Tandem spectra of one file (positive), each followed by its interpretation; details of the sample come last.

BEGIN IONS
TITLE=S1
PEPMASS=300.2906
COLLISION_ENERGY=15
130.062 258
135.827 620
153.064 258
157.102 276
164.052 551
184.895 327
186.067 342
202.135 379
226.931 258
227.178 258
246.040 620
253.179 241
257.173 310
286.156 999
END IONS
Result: Best ion formula, uncertain: C18H38NO2+. A better scan would help confirm this. Much of the strong signal is not assigned to this ion. tR 485 s.

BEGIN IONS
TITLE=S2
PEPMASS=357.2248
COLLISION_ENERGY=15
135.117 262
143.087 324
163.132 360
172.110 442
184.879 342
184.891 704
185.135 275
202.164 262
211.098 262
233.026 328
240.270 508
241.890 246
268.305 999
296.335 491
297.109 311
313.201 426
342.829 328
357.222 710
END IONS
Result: By mass alone: 163.132 C8H19O3+, 135.117 C10H15+. tR 510 s.

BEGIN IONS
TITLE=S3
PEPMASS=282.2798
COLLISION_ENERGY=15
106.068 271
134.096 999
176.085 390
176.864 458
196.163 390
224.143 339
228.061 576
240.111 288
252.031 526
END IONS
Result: Best ion formula, uncertain: C18H36NO+. tR 514 s.

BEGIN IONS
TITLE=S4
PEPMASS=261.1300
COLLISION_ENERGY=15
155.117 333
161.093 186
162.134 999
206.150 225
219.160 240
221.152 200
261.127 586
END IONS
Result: Not annotated. The spectrum may be mixed. tR 651 s.

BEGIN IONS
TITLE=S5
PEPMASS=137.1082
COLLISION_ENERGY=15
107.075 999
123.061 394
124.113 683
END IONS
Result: Ion formula C8H13N2+; adduct and structure open. A better scan would help confirm this. Much of the strong signal is not assigned to this ion. tR 776 s.

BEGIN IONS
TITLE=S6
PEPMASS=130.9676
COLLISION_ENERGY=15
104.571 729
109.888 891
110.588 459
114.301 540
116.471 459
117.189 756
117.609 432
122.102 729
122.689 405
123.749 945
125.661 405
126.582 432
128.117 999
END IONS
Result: Reads as inorganic or metal-containing ion. A better scan would help confirm this. (p = 0.78). tR 830 s.

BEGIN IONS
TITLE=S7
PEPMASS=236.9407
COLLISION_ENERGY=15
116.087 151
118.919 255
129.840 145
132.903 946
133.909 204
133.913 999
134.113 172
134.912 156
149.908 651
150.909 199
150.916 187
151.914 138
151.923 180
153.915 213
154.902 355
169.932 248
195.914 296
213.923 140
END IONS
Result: Reads as inorganic or metal-containing ion. (p = 0.80). tR 893 s.

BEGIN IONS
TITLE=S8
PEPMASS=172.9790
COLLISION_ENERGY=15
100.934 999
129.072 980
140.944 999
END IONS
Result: Reads as inorganic or metal-containing ion. A better scan would help confirm this. (p = 0.78) The spectrum may be mixed. tR 896 s.

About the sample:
MS platform: Waters SYNAPT G2-S
